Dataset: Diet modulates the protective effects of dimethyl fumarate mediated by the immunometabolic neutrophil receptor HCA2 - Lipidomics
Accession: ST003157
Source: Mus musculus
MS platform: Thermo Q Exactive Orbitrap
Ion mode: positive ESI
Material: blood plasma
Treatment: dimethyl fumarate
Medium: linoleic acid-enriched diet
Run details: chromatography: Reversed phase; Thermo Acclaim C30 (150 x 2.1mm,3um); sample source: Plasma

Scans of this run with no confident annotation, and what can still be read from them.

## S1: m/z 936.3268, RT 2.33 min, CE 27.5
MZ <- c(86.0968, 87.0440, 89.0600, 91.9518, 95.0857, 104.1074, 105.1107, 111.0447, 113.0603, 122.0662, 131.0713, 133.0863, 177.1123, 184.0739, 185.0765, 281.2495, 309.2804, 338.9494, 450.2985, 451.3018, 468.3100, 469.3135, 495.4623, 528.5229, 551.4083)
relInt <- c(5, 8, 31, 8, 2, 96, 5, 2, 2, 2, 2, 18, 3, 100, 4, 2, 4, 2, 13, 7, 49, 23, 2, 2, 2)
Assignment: Fragments with one fitting formula: 104.1074 C5H14NO+, 89.0600 C4H9O2+, 87.0440 C4H7O2+, 86.0968 C5H12N+. No formula scored well. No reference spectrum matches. The spectrum may be mixed.

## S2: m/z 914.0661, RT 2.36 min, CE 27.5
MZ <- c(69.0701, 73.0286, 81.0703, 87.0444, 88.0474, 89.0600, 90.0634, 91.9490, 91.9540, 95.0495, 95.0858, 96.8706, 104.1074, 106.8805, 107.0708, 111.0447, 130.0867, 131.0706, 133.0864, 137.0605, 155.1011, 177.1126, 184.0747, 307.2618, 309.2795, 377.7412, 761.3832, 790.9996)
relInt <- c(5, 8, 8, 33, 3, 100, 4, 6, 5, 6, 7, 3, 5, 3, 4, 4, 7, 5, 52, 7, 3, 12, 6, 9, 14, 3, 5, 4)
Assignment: Fragments with one fitting formula: 104.1074 C5H14NO+, 95.0858 C7H11+, 89.0600 C4H9O2+, 87.0444 C4H7O2+, 81.0703 C6H9+, 73.0286 C3H5O2+. No formula scored well. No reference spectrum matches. The spectrum may be mixed.

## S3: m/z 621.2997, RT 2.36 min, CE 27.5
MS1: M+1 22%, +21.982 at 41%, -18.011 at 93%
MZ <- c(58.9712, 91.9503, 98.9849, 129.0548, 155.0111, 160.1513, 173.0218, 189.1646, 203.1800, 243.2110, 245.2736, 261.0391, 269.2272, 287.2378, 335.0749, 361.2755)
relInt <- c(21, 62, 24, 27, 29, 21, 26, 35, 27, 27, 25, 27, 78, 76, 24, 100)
ion <- c(NA, NA, "H4O4P+", "C6H9O3+", "C3H8O5P+", NA, "C3H10O6P+", "C14H21+", "C15H23+", "C18H27+", NA, NA, "C20H29+", "C20H31O+", NA, "C23H37O3+")
Assignment: Probably LPI 20:4, C29H49O12P, as [M+H]+. This scan alone may not settle the call. Estimated probability 0.75.

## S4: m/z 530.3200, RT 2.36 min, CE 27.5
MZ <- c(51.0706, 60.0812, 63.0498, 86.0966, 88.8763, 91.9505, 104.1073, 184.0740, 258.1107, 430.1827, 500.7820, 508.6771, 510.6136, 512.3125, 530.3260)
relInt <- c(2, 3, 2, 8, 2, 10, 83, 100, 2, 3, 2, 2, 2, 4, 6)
ion <- c(NA, NA, NA, "C5H12N+", NA, NA, "C5H14NO+", "C5H15NO4P+", NA, NA, NA, NA, NA, "C27H47NO6P+", "C27H49NO7P+ (precursor)")
Assignment: C27H49NO7P+; most likely C27H48NO7P as [M+H]+. No structure assigned. Estimated probability 0.83.

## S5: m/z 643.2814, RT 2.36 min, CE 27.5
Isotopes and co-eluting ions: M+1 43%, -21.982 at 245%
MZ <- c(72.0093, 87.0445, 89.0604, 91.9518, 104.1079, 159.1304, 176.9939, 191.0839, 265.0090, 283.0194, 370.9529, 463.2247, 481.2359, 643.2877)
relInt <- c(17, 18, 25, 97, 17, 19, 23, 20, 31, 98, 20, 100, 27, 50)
ion <- c(NA, "C4H7O2+", "C4H9O2+", NA, NA, NA, NA, NA, "C6H11NaO8P+", "C6H13NaO9P+", NA, "C23H37NaO6P+", NA, "C29H49NaO12P+ (precursor)")
Assignment: C29H49NaO12P+; most likely C29H49O12P as [M+Na]+. No structure assigned. This scan alone may not settle the call. Estimated probability 0.92.

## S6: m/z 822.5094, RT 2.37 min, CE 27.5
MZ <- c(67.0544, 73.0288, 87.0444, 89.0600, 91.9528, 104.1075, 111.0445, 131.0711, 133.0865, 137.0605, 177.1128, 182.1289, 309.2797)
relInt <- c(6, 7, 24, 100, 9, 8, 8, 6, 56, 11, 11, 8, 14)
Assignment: Fragments with one fitting formula: 104.1075 C5H14NO+, 89.0600 C4H9O2+, 87.0444 C4H7O2+, 73.0288 C3H5O2+, 67.0544 C5H7+. No formula scored well. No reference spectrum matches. The spectrum may be mixed.

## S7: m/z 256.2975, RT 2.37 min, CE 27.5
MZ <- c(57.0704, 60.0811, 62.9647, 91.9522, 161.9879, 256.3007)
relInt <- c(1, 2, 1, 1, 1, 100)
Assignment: Tentative composition C17H38N+.

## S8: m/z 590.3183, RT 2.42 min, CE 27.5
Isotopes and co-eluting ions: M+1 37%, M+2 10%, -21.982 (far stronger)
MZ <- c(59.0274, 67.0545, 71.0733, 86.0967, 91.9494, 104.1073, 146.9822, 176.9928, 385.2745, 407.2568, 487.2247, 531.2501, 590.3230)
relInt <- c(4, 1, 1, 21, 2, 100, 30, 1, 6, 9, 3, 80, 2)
ion <- c(NA, NA, NA, "C5H12N+", NA, "C5H14NO+", "C2H5NaO4P+", NA, NA, NA, NA, "C27H41NaO7P+", "C30H50NNaO7P+ (precursor)")
Assignment: Tentatively the lipid LPC 22:6 (C30H50NO7P, [M+Na]+). Estimated probability 0.68.

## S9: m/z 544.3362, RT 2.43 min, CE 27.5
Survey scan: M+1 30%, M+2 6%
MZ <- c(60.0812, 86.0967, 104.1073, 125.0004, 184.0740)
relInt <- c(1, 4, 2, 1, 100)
ion <- c(NA, "C5H12N+", NA, NA, "C5H15NO4P+")
Assignment: Tentatively the lipid LPC 20:4 (C28H50NO7P, [M+H]+). Estimated probability 0.53.

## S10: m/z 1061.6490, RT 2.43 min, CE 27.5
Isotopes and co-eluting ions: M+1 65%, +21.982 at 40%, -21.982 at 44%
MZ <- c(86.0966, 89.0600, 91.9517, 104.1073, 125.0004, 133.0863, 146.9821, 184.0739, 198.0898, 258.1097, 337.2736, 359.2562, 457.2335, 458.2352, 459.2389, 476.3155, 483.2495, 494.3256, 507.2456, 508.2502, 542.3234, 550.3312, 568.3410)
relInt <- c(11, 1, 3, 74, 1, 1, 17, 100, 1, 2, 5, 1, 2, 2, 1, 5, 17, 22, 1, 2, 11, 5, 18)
ion <- c("C5H12N+", NA, NA, "C5H14NO+", NA, NA, "C2H5NaO4P+", NA, NA, NA, NA, NA, NA, NA, NA, NA, NA, NA, NA, NA, NA, NA, NA)
Assignment: Tentative composition C52H100N2NaO14P2+. Estimated probability 0.57.

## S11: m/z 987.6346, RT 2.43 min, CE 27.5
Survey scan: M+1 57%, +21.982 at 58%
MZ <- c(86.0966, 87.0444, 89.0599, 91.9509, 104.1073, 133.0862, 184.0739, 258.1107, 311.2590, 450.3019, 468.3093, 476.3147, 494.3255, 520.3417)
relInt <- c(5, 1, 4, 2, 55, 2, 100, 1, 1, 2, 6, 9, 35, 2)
ion <- c("C5H12N+", NA, NA, NA, "C5H14NO+", NA, "C5H15NO4P+", NA, NA, NA, NA, NA, NA, NA)
Assignment: Tentative composition C48H97N2O14P2+. Estimated probability 0.88.

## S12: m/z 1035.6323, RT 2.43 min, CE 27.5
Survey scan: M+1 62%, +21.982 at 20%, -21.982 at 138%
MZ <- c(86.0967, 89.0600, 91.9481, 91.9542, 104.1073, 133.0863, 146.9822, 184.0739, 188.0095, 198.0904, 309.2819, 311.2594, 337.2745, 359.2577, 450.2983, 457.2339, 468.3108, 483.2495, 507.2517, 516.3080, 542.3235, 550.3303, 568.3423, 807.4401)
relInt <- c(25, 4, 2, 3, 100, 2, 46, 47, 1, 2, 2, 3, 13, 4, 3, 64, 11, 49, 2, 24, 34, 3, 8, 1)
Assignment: Fragments with one fitting formula: 104.1073 C5H14NO+, 86.0967 C5H12N+. No formula scored well. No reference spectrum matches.

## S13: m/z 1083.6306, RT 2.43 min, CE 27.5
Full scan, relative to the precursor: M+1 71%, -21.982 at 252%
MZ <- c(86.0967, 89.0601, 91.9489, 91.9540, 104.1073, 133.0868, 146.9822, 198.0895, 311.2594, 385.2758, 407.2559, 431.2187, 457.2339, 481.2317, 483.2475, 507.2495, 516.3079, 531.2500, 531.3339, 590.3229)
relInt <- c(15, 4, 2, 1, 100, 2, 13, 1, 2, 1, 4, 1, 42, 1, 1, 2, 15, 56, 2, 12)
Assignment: Fragments with one fitting formula: 104.1073 C5H14NO+, 86.0967 C5H12N+. No formula scored well. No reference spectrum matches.

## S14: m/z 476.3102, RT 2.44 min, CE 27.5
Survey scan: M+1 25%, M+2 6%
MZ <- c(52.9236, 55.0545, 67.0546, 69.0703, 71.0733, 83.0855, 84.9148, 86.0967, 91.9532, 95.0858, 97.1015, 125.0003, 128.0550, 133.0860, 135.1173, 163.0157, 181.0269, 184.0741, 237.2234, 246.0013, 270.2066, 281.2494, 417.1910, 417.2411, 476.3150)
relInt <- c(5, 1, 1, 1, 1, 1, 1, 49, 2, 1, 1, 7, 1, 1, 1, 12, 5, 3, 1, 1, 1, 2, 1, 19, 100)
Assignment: Precursor loses C3H9N to 417.2411. Fragments with one fitting formula: 86.0967 C5H12N+. Candidate ion formulas, none certain: C22H48NNaO6P+, score 0.38; C24H47NO6P+, score 0.12. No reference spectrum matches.

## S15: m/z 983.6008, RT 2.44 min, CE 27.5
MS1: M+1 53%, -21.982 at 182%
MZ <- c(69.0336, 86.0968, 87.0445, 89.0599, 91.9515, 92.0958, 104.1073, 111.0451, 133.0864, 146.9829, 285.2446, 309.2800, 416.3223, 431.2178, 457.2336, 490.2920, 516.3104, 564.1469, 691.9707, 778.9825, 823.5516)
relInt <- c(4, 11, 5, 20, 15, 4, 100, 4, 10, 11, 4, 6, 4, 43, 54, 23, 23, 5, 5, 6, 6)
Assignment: Fragments with one fitting formula: 104.1073 C5H14NO+, 89.0599 C4H9O2+, 86.0968 C5H12N+. No formula scored well. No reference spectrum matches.

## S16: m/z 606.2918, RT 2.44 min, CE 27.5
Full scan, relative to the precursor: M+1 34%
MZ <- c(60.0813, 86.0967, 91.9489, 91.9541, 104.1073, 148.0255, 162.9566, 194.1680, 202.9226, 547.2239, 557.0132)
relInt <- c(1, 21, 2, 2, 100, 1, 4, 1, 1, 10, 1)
ion <- c(NA, "C5H12N+", NA, NA, "C5H14NO+", NA, NA, NA, NA, "C27H41KO7P+", NA)
Assignment: Tentatively the lipid LPC 22:6 (C30H50NO7P, [M+K]+). This ion alone may not settle the call. Estimated probability 0.70.

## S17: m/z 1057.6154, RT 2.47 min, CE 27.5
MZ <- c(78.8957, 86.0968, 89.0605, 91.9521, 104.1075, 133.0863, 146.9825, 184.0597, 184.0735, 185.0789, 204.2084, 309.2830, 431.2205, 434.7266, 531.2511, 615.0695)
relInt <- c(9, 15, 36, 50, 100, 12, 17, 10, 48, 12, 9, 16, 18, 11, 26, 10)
ion <- c(NA, "C5H12N+", NA, NA, "C5H14NO+", NA, "C2H5NaO4P+", NA, NA, NA, NA, NA, NA, NA, NA, NA)
Assignment: Tentatively the lipid LPC 18:3 (C26H48NO7P, [2M+Na]+). This ion alone may not settle the call. Estimated probability 0.58.

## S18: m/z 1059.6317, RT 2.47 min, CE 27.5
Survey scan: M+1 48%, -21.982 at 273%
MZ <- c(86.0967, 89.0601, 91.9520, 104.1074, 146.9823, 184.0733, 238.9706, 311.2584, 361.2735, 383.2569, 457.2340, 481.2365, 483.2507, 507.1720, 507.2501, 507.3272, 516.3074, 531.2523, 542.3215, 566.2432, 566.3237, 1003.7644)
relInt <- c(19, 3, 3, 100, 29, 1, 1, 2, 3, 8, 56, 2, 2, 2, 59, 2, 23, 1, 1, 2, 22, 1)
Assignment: Fragments with one fitting formula: 104.1074 C5H14NO+, 86.0967 C5H12N+. No formula scored well. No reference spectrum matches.

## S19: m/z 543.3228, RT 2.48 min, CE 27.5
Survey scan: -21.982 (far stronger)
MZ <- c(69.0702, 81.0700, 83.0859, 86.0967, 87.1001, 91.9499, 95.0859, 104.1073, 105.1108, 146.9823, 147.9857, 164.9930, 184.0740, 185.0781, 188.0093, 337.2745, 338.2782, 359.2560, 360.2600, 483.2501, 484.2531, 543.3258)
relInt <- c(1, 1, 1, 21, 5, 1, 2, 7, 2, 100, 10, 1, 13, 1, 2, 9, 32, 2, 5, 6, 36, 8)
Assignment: Tentatively the lipid LPC 18:2 (C26H50NO7P, [M+Na]+). The selected precursor is its M+1 isotope peak. Estimated probability 0.69.
